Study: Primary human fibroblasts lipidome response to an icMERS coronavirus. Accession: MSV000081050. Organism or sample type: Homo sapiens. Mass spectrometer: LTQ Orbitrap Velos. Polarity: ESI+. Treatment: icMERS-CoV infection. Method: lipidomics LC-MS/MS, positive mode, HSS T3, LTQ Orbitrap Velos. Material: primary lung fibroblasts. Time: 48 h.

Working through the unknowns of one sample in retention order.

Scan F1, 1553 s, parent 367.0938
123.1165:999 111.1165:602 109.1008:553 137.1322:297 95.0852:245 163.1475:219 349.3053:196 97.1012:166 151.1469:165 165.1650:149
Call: Low-mass fragments fit 163.1475 C12H19+, 137.1322 C10H17+, 123.1165 C9H15+, 111.1165 C8H15+, 109.1008 C8H13+, 97.1012 C7H13+, 95.0852 C7H11+. Candidate ion formulas, none certain: C17H20O7P+ 0.40; C18H20ClO6+ 0.08. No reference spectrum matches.

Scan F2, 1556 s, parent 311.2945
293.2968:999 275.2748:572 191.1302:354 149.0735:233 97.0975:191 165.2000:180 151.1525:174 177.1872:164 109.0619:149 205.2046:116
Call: Best ion formula, uncertain: C20H39O2+. This scan alone may not settle the call. Some main peaks are unassigned, so the spectrum may be mixed.

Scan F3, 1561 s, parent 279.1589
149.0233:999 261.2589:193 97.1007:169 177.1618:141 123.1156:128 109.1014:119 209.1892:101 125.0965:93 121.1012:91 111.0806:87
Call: Ion C16H23O4+, likely [M+H]+ of C16H22O4; structure open. Likely class: Benzene and substituted derivatives. (p = 0.88).
Ranked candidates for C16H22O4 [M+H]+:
- Dibutyl phthalate, CCCCOC(=O)c1ccccc1C(=O)OCCCC 0.16
- Octyl hydrogen phthalate, CCCCCCCCOC(=O)c1ccccc1C(=O)O 0.03
- something else 0.81
Peaks:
- 149.0233 C8H5O3+ (C8H18O lost)
- 125.0965 C8H13O+ (C8H10O3 lost)
- 121.1012 C9H13+ (C7H10O4 lost)
- 111.0806 C7H11O+ (C9H12O3 lost)
- 109.1014 C8H13+ (C8H10O4 lost)
- 97.1007 C7H13+ (C9H10O4 lost)

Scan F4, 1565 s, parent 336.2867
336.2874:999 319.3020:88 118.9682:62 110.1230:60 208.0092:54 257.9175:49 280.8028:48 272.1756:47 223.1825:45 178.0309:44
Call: Best ion formula, uncertain: C19H39NNaO2+. This ion alone may not settle the call.

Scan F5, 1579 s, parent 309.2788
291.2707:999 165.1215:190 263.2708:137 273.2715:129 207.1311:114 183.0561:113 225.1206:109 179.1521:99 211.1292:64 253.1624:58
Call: Best ion formula, uncertain: C20H37O2+.

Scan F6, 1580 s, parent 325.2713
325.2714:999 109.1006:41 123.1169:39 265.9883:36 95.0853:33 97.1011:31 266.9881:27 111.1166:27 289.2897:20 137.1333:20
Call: Low-mass fragments fit 123.1169 C9H15+, 111.1166 C8H15+, 109.1006 C8H13+, 97.1011 C7H13+, 95.0853 C7H11+. No confident formula. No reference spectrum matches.

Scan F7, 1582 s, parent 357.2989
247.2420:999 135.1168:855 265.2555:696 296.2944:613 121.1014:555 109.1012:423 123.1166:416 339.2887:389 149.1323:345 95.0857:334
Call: Ion C21H41O4+, likely [M+H]+ of C21H40O4; structure open. (p = 0.95).
Peaks:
- 339.2887 C21H39O3+ (H2O lost)
- 247.2420 C18H31+ (C3H10O4 lost)
- 149.1323 C11H17+
- 135.1168 C10H15+
- 123.1166 C9H15+
- 121.1014 C9H13+
- 109.1012 C8H13+
- 95.0857 C7H11+

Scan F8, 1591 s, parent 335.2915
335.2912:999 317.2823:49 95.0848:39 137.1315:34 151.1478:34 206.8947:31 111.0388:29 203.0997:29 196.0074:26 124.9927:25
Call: Ion C20H40NaO2+, likely [M+Na]+ of C20H40O2; structure open. (p = 0.75).
Ranked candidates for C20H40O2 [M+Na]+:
- phytanate, CC(C)CCCC(C)CCCC(C)CCCC(C)CC(=O)O 0.30
- ethyl stearate, CCCCCCCCCCCCCCCCCC(=O)OCC 0.10
- Butyl palmitate, CCCCCCCCCCCCCCCC(=O)OCCCC 0.06
- Isobutyl palmitate, CCCCCCCCCCCCCCCC(=O)OCC(C)C 0.05
- something else 0.49
Peaks:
- 335.2912 precursor
- 317.2823 C20H38NaO+ (H2O lost)
- 151.1478 C11H19+ (C9H21NaO2 lost)
- 137.1315 C10H17+ (C10H23NaO2 lost)
- 95.0848 C7H11+

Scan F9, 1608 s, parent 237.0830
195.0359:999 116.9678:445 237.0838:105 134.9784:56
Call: Likely calcium adduct ion: CaC8H21O3S+. (p = 0.93)

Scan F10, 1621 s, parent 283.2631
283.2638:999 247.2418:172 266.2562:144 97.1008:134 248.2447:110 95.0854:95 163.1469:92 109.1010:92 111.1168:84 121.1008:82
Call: Ion C18H35O2+, likely [M+H]+ of C18H34O2; structure open. (p = 0.73).
Peaks:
- 283.2638 precursor
- 247.2418 C18H31+ (2 H2O lost)
- 121.1008 C9H13+ (C9H22O2 lost)
- 111.1168 C8H15+ (C10H20O2 lost)
- 109.1010 C8H13+ (C10H22O2 lost)
- 97.1008 C7H13+ (C11H22O2 lost)
- 95.0854 C7H11+ (C11H24O2 lost)

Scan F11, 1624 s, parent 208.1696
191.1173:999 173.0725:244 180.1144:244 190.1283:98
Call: Best ion formula, uncertain: C13H22NO+. This scan alone may not settle the call. Some main peaks are unassigned, so the spectrum may be mixed.

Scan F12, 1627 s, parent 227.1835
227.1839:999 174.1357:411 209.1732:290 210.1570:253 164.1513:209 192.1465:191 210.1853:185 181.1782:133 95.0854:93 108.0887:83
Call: Composition C13H24NO2+; not identified further. The selected precursor is its M+1 isotope peak.

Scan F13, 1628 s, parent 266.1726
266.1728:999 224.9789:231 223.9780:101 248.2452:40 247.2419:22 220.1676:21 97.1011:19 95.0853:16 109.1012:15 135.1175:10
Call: Best ion formula, uncertain: C13H25NNaO3+. This ion alone may not settle the call.

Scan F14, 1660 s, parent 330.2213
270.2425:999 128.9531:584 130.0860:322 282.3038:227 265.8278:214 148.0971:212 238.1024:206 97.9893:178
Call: Best ion formula, uncertain: C24H28N+.

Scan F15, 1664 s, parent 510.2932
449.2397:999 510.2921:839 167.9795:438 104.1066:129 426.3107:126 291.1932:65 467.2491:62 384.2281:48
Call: Low-mass fragments fit 104.1066 C5H14NO+. Candidate ion formulas, none certain: C27H41N3NaO5+ 0.08. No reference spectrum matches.
